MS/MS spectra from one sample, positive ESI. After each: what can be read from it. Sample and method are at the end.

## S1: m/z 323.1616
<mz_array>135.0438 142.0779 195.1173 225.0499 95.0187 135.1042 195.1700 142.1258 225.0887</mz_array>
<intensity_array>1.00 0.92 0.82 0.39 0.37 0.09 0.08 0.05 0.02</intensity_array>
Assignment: Best ion formula, uncertain: C19H24NaO3+. A better scan would help confirm this. Eluted at 2.7 min.
Annotated peaks: 135.0438: C8H7O2+ | 142.0779: C11H10+• | 195.1173: C15H15+ | 225.0499: C12H10NaO3+ loss of C7H14
Chance of each structure for C19H24O3 [M+Na]+: Testolactone, CC12CCC3C(CCC4=CC(=O)C=CC43C)C1CCC(=O)O2: 0.31 | adrenosterone, CC12CC(=O)C3C(CCC4=CC(=O)CCC43C)C1CCC2=O: 0.11 | Prallethrin, C#CCC1=C(C)C(OC(=O)C2C(C=C(C)C)C2(C)C)CC1=O: 0.05 | other: 0.53

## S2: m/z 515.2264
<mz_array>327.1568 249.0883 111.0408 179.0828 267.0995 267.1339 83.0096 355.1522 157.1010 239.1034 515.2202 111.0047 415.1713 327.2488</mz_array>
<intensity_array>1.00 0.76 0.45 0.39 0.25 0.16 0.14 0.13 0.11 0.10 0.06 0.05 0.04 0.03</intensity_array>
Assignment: Best ion formula, uncertain: C26H36NaO9+. Another ion of the same compound would help confirm this. Eluted at 2.7 min.
Annotated peaks: 83.0096: C2H4NaO2+ | 111.0047: C3H4NaO3+ | 111.0408: C4H8NaO2+ | 157.1010: C12H13+ | 239.1034: C14H16NaO2+ | 249.0883: C15H14NaO2+ | 267.1339: C16H20NaO2+ | 515.2202: precursor

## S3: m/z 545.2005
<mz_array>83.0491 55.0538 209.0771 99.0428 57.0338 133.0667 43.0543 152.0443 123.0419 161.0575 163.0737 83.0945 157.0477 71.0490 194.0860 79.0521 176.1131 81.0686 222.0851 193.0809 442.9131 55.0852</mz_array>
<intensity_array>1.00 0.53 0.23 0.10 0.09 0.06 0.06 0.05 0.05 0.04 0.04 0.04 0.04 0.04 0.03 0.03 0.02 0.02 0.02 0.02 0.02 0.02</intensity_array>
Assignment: [M+Na]+ of C26H34O11; a weak lead is CC=C(C)C(=O)OC(c1cc(OC)c2c(c1)OCO2)C(C)OC(=O)C(C)(O)C(C)OC(=O)C1(C)OC1C or something close to it. Eluted at 2.7 min.
Annotated peaks: 43.0543: C3H7+ | 55.0538: C4H7+ | 57.0338: C3H5O+ | 83.0491: C5H7O+ | 99.0428: C5H7O2+ | 123.0419: C5H8NaO2+ | 209.0771: C9H14NaO4+
Chance of each structure for C26H34O11 [M+Na]+: CC=C(C)C(=O)OC(c1cc(OC)c2c(c1)OCO2)C(C)OC(=O)C(C)(O)C(C)OC(=O)C1(C)OC1C: 0.32 | COc1cc(C(OC(=O)C(C)(O)C(C)OC(=O)C=C(C)C)C(C)OC(=O)C2(C)OC2C)cc2c1OCO2: 0.08 | CC=C(C)C(=O)OC(C)C(C)(O)C(=O)OC(c1cc(OC)c2c(c1)OCO2)C(C)OC(=O)C1(C)OC1C: 0.03 | other: 0.57

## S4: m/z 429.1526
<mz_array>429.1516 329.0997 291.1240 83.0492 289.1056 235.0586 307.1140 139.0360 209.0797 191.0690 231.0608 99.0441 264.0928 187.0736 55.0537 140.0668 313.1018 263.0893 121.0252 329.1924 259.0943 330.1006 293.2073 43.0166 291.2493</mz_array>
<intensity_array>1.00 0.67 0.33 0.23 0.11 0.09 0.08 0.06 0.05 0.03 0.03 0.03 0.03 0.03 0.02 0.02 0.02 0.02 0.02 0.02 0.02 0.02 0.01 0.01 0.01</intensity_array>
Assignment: C21H26NaO8+; most likely C21H26O8 as [M+Na]+. No structure assigned. Eluted at 2.8 min.
Annotated peaks: 83.0492: C5H7O+ | 139.0360: C5H8NaO3+ | 191.0690: C11H11O3+ | 209.0797: C11H13O4+ | 231.0608: C11H12NaO4+ | 307.1140: C14H20NaO6+ | 429.1516: precursor

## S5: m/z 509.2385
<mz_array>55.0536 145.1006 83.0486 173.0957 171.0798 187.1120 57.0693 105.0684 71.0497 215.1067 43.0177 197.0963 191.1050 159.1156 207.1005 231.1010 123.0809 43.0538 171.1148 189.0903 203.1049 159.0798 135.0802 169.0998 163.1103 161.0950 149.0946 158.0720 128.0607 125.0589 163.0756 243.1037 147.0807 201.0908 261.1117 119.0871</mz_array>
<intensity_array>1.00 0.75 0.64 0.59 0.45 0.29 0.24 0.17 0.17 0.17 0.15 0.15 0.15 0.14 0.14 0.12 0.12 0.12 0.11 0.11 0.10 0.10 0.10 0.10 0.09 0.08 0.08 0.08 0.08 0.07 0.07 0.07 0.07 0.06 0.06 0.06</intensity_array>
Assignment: Tentatively Nortrilobolide, CC=C(C)C(=O)OC1CC2C(=C1C)C1OC(=O)C(C)(O)C1(O)C(OC(=O)CCC)CC2(C)OC(C)=O (C26H36O10, [M+H]+). Eluted at 2.6 min.
Annotated peaks: 43.0177: C2H3O+ | 43.0538: C3H7+ | 55.0536: C4H7+ | 57.0693: C4H9+ | 71.0497: C4H7O+ | 83.0486: C5H7O+ | 105.0684: C8H9+ | 123.0809: C8H11O+ | 125.0589: C7H9O2+ | 135.0802: C9H11O+ | 145.1006: C11H13+ | 147.0807: C10H11O+ | 149.0946: C10H13O+ | 159.0798: C11H11O+ | 159.1156: C12H15+ | 161.0950: C11H13O+ | 163.0756: C10H11O2+ | 163.1103: C11H15O+ | 169.0998: C13H13+ | 171.0798: C12H11O+ | 173.0957: C12H13O+ | 187.1120: C13H15O+ | 189.0903: C12H13O2+ | 191.1050: C12H15O2+ | 197.0963: C14H13O+ | 201.0908: C13H13O2+ | 203.1049: C13H15O2+ | 207.1005: C12H15O3+ | 215.1067: C14H15O2+ | 231.1010: C14H15O3+ | 261.1117: C15H17O4+
Chance of each structure for C26H36O10 [M+H]+: Nortrilobolide, CC=C(C)C(=O)OC1CC2C(=C1C)C1OC(=O)C(C)(O)C1(O)C(OC(=O)CCC)CC2(C)OC(C)=O: 0.60 | other: 0.40

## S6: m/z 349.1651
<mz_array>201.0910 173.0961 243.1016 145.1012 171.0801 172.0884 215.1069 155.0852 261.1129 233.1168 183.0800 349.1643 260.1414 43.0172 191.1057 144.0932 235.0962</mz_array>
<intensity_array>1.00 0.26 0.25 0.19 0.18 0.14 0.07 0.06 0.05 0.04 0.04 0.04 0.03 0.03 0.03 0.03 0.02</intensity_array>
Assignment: Best ion formula, uncertain: C19H25O6+. Eluted at 2.6 min.
Annotated peaks: 145.1012: C11H13+ | 155.0852: C12H11+ | 171.0801: C12H11O+ | 172.0884: C12H12O+• | 173.0961: C12H13O+ | 183.0800: C13H11O+ | 201.0910: C13H13O2+ | 215.1069: C14H15O2+ | 233.1168: C14H17O3+ | 243.1016: C15H15O3+ | 261.1129: C15H17O4+ loss of C4H8O2 | 349.1643: precursor

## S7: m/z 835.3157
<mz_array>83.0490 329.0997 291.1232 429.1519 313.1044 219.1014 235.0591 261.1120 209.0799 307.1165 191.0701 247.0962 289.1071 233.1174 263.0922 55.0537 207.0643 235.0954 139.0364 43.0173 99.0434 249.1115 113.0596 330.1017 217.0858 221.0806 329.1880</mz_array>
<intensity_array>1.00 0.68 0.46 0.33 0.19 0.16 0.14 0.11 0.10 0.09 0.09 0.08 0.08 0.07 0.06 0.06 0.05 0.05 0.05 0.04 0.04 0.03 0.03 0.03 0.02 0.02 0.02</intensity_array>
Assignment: C42H52NaO16+; most likely C21H26O8 as [2M+Na]+. No structure assigned. Another ion of the same compound would help confirm this. Eluted at 2.9 min.
Annotated peaks: 43.0173: C2H3O+ | 55.0537: C4H7+ | 83.0490: C5H7O+ | 99.0434: C5H7O2+ | 139.0364: C5H8NaO3+ | 191.0701: C11H11O3+ | 207.0643: C11H11O4+ | 209.0799: C11H13O4+ | 219.1014: C13H15O3+ | 233.1174: C14H17O3+ | 235.0591: C12H11O5+ | 235.0954: C13H15O4+ | 247.0962: C14H15O4+ | 261.1120: C15H17O4+ | 263.0922: C14H15O5+ | 289.1071: C16H17O5+ | 291.1232: C16H19O5+ | 307.1165: C16H19O6+

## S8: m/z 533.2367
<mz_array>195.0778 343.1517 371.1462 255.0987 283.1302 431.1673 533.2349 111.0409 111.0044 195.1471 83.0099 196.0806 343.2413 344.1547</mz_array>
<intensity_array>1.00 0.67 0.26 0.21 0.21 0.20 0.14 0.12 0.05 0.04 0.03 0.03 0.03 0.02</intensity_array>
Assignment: The ion is C26H38NaO10+. A better scan would help confirm this. Eluted at 2.7 min.
Annotated peaks: 111.0044: C3H4NaO3+ | 111.0409: C4H8NaO2+ | 195.0778: C12H12NaO+ | 255.0987: C14H16NaO3+ | 371.1462: C19H24NaO6+ | 533.2349: precursor

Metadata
Source: Thapsia garganica
Preparation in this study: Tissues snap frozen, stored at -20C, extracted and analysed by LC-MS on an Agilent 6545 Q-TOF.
Title: Thapsia Chemical Defense
Accession: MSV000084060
